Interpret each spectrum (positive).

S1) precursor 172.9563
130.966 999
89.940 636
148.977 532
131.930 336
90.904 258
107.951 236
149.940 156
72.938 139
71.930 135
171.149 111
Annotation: Likely inorganic or metal-containing ion. Eluted at 385 s.

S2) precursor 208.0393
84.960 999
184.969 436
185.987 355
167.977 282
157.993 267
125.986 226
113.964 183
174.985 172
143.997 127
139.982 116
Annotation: Likely inorganic or metal-containing ion. A better scan would help confirm this. Eluted at 384 s.

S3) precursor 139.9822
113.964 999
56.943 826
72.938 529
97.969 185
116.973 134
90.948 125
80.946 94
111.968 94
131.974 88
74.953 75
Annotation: Likely inorganic or metal-containing ion. Eluted at 388 s.

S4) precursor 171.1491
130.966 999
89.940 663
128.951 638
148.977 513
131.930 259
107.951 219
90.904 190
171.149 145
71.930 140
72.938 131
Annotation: Best ion formula, uncertain: C9H19N2O+. This spectrum alone may not be enough to confirm it. Some main peaks are unassigned, so the spectrum may be mixed. Eluted at 385 s.

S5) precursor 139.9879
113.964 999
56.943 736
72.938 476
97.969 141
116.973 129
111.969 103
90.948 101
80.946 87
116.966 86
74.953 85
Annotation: Likely inorganic or metal-containing ion. Eluted at 388 s.

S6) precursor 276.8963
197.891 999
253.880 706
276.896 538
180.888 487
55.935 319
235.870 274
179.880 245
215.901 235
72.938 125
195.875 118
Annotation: Likely inorganic or metal-containing ion. Eluted at 386 s.

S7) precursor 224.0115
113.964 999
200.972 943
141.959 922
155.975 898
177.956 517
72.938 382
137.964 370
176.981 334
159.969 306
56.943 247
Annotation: Likely inorganic or metal-containing ion. Eluted at 387 s.

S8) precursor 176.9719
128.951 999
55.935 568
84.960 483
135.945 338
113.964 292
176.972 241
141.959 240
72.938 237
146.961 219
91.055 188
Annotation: Likely inorganic or metal-containing ion. Eluted at 387 s.

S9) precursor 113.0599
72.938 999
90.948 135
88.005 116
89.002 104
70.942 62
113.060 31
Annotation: Best ion formula, uncertain: C6H9O2+. This spectrum alone may not be enough to confirm it. Some main peaks are unassigned, so the spectrum may be mixed. Eluted at 386 s.

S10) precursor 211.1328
113.964 999
95.086 984 C7H11+
81.070 976 C6H9+
67.055 896 C5H7+
187.917 870
147.969 812
79.055 763 C6H7+
186.965 747
91.055 715 C7H7+
93.070 691 C7H9+
Annotation: Ion C12H19O3+, likely [M+H]+ of C12H18O3; structure open. Eluted at 384 s.

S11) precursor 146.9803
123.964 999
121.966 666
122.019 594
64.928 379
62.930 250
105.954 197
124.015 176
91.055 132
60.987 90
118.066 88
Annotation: Likely inorganic or metal-containing ion. A better scan would help confirm this. Eluted at 383 s.

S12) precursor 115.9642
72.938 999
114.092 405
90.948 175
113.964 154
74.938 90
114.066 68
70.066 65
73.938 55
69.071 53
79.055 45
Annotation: No confident match or formula. Eluted at 385 s.

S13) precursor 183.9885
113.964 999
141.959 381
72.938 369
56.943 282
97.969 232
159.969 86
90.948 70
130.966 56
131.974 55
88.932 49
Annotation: Likely inorganic or metal-containing ion. Eluted at 386 s.

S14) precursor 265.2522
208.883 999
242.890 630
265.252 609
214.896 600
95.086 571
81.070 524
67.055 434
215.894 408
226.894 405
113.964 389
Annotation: Ion formula C18H33O+; adduct and structure open. A better scan would help confirm this. Some main peaks are unassigned, so the spectrum may be mixed. Eluted at 387 s.

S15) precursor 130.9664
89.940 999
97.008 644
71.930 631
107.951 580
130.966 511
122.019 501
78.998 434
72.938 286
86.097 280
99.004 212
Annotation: Reads as iron adduct ion (FeC2H5NO2+). Eluted at 385 s.

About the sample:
Source: Mus musculus
MS platform: Q Exactive
Method: C8 column, positive mode, Q Exactive
Material: heart slices
Title: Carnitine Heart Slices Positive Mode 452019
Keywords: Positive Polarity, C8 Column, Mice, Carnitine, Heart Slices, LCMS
